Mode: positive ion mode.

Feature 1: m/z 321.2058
81.0704:130[C6H9+] 93.0703:155[C7H9+] 95.0859:162[C7H11+] 107.0858:247[C8H11+] 109.1014:130[C8H13+] 119.0857:134[C9H11+] 120.0557:999 121.1013:235 145.1012:135 159.1168:122 167.1065:132[C10H15O2+ (loss of C9H14O2)] 243.1381:155[C16H19O2+ (loss of C3H10O2)] 261.1485:298[C16H21O3+ (loss of C3H8O)] 286.1548:245
Ion C19H29O4+, likely [M+H]+ of C19H28O4; structure open. Confidence 0.83. tR 304 s.
Possible structures for C19H28O4 [M+H]+ (probability): 3-HYDROXY-4-(SUCCIN-2-YL)-CARYOLANE delta-LACTONE, CC12CCC3C(CC3(C)C)C3(C1)OC(=O)CC(C(=O)O)C3CC2 0.04; CC1CCC2C(C)(CC(=O)C2(O)C(C)C)CC2=C1C(O)CC2=O 0.04; CC1(C(=O)O)CCCC2(C)C3CCC4(O)CC3(CCC12)CC4=O 0.04; not listed 0.88

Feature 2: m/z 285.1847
81.0704:591[C6H9+] 95.0859:452[C7H11+ (loss of C12H14O2)] 109.0651:534[C7H9O+ (loss of C12H16O)] 120.0558:994 149.0960:406 159.0804:439[C11H11O+ (loss of C8H14O)] 171.1167:367[C13H15+ (loss of C6H10O2)] 201.1273:356[C14H17O+ (loss of C5H8O)] 211.1118:360[C15H15O+ (loss of C4H10O)] 225.1270:666[C16H17O+ (loss of C3H8O)] 241.1582:385 243.1374:344 267.1738:390 285.1846:999[precursor]
Ion formula C19H25O2+; adduct and structure open. Confidence 1.00. tR 304 s.

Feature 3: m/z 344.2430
71.0498:555[C4H7O+] 74.0970:545 81.0704:512[C6H9+] 107.0858:527[C8H11+] 123.0806:455 149.0961:999 159.1167:457 184.1333:793[C10H18NO2+ (loss of C8H16O3)] 203.1070:456 213.1273:729[C15H17O+ (loss of C3H17NO4)] 281.1526:451 283.1684:957 301.1801:869 329.1745:607
Ion formula probably C18H34NO5+. Confidence 0.72. tR 305 s.

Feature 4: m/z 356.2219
74.0970:47[C4H12N+] 109.1015:33[C8H13+] 131.0856:72 137.0597:76[C8H9O2+] 147.0804:77 161.0961:62[C11H13O+ (loss of C11H17NO2)] 171.1168:72[C13H15+ (loss of C9H15NO3)] 253.1948:51[C19H25+ (loss of C3H5NO3)] 299.2000:89 315.1952:155[C20H27O3+ (loss of C2H3N)] 316.1986:34 339.1953:126[C22H27O3+ (loss of NH3)] 340.1985:35 356.2217:999[precursor]
Ion formula probably C22H30NO3+. Confidence 0.79. tR 305 s.

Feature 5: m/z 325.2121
71.0497:345[C4H7O+] 74.0970:765[C4H12N+] 81.0704:305[C6H9+] 95.0858:269[C7H11+] 107.0859:318[C8H11+] 121.1012:259 137.0597:865[C8H9O2+ (loss of C9H20N2O2)] 137.0960:244[C9H13O+ (loss of C8H16N2O3)] 149.0961:553 166.1225:352[C10H16NO+ (loss of C7H13NO3)] 184.1332:988[C10H18NO2+ (loss of C7H11NO2)] 227.1389:383[C11H19N2O3+ (loss of C6H10O)] 265.1798:999[C16H25O3+ (loss of CH4N2O)] 281.1528:274
Ion formula probably C17H29N2O4+. Another ion of the same compound would help confirm this. Confidence 0.90. tR 305 s.

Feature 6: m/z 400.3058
57.0706:97[C4H9+] 74.0970:999[C4H12N+] 95.0859:60[C7H11+] 98.0969:48[C6H12N+] 107.0859:107[C8H11+] 119.0858:49[C9H11+] 121.1014:58 149.0961:63 167.1066:88[C10H15O2+] 285.1847:57 301.1792:47 303.1955:173 319.1908:75 321.2077:49
Ion formula probably C22H42NO5+. Confidence 0.85. tR 306 s.

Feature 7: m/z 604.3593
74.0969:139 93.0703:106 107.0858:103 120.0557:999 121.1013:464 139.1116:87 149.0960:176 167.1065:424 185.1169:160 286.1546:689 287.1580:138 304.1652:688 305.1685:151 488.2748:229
By mass alone: 139.1116 C9H15O+, 120.0557 C6H6N3+, 107.0858 C8H11+, 93.0703 C7H9+, 74.0969 C4H12N+. tR 306 s.

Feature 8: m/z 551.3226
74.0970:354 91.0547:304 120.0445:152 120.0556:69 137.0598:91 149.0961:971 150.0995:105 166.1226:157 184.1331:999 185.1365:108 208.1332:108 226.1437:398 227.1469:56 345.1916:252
By mass alone: 166.1226 C10H16NO+, 120.0556 C6H6N3+, 91.0547 C7H7+, 74.0970 C4H12N+. Commonly read as 91.0547 (benzyl or tropylium), though other structures fit. tR 306 s.

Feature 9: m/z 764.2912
81.0339:117[C5H5O+] 120.0556:72 137.0597:999[C8H9O2+] 138.0630:93 151.0389:133[C8H7O3+] 174.0676:66 175.0753:781[C11H11O2+] 176.0787:109 187.0753:239[C12H11O2+] 189.0910:170[C12H13O2+] 205.0856:74[C12H13O3+] 215.0701:92[C13H11O3+] 233.0807:777[C13H13O4+] 234.0841:133
[M+NH4]+ of C40H42O14; a weak lead is Bis-5,5-nortrachelogenin, COc1cc(CC2(O)C(=O)OCC2Cc2cc(OC)c(O)c(-c3cc(CC4COC(=O)C4(O)Cc4ccc(O)c(OC)c4)cc(OC)c3O)c2)ccc1O or something close to it. Class: Furanoid lignans. Confidence 0.52. tR 308 s.

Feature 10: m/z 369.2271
57.0705:117[C4H9+] 74.0970:999 81.0703:124[C6H9+] 93.0703:120[C7H9+] 95.0859:148[C7H11+] 107.0857:187[C8H11+] 121.1014:132 149.0959:169 151.0389:183[C8H7O3+] 184.1333:250 227.1407:122 287.1996:180 333.2058:128[C20H29O4+ (loss of 2 H2O)] 369.2246:116[precursor]
Ion formula C20H33O6+; adduct and structure open. Another ion of the same compound would help confirm this. Confidence 0.95. tR 308 s.

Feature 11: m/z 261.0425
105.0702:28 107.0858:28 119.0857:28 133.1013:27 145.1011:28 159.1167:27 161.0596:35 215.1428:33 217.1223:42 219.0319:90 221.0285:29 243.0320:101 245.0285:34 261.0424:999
Neutral losses: H2O to 243.0320, C2H2O to 219.0319. By mass alone: 119.0857 C9H11+, 107.0858 C8H11+, 105.0702 C8H9+. tR 309 s.

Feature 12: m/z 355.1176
74.0970:281 81.0705:49[C6H9+] 95.0860:40[C7H11+] 107.0860:40[C8H11+] 109.0652:95[C7H9O+] 131.0857:72 137.0597:999[C8H9O2+] 138.0632:88 151.0390:191[C8H7O3+] 171.1167:67[C13H15+ (loss of C7H4O6)] 231.0654:60[C13H11O4+ (loss of C7H8O2)] 253.1946:46 299.2006:72 315.1954:40
Ion C20H19O6+, likely [M+H]+ of C20H18O6; structure open. Confidence 0.83. tR 311 s.
Possible structures for C20H18O6 [M+H]+ (probability): COc1cc(C2Oc3c(OC)cc(C=CC=O)cc3C2C=O)ccc1O 0.06; COc1cc(C=C(C=O)C(C=O)=Cc2ccc(O)c(OC)c2)ccc1O 0.04; not listed 0.90

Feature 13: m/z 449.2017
57.0705:16 69.0341:999[C4H5O+] 70.0374:48 74.0970:157 87.0445:213[C4H7O2+] 95.0860:14 105.0549:39 107.0859:16 119.0858:12 149.0961:20 155.0703:143[C8H11O3+] 156.0737:14 173.0810:47[C8H13O4+] 191.0910:15
Likely CC(O)CC(=O)OC(C)CC(=O)OC(C)CC(=O)OC(C)CC(=O)OC(C)CC(=O)O (C20H32O11, [M+H]+). Class: Carboxylic acids and derivatives. Confidence 0.76. tR 315 s.
Possible structures for C20H32O11 [M+H]+ (probability): CC(O)CC(=O)OC(C)CC(=O)OC(C)CC(=O)OC(C)CC(=O)OC(C)CC(=O)O 0.76; not listed 0.24

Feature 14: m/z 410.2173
57.0706:97[C4H9+] 74.0970:999 81.0704:61[C6H9+] 93.0704:67[C7H9+] 95.0861:70[C7H11+] 107.0858:85[C8H11+] 121.0287:71[C7H5O2+] 121.1014:103 133.1011:48 149.0964:79 161.0597:183[C10H9O2+] 179.0708:55[C10H11O3+] 257.1541:75[C17H21O2+ (loss of C4H11NO5)] 275.1651:55[C17H23O3+ (loss of C4H9NO4)]
Ion formula probably C21H32NO7+. Confidence 0.84. tR 318 s.

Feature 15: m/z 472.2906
57.0705:137[C4H9+] 74.0970:850[C4H12N+] 81.0704:356[C6H9+] 84.0813:246[C5H10N+] 99.0443:183[C5H7O2+] 101.0238:353[C4H5O3+] 102.0918:228[C5H12NO+] 115.0392:184[C5H7O3+] 123.1170:566[C9H15+] 137.0598:153[C8H9O2+] 159.0652:399[C7H11O4+] 184.1331:173[C10H18NO2+] 216.1230:999[C10H18NO4+] 258.1698:802[C13H24NO4+]
Ion formula probably C24H42NO8+. Confidence 0.56. tR 319 s.

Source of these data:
Source given for the study: environmental samples
Instrument: Q Exactive HF
Preparation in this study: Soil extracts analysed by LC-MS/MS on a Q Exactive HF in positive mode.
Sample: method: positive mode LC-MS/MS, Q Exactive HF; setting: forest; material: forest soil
Title: Tuebingen Forest Soil Meta-Metabolome
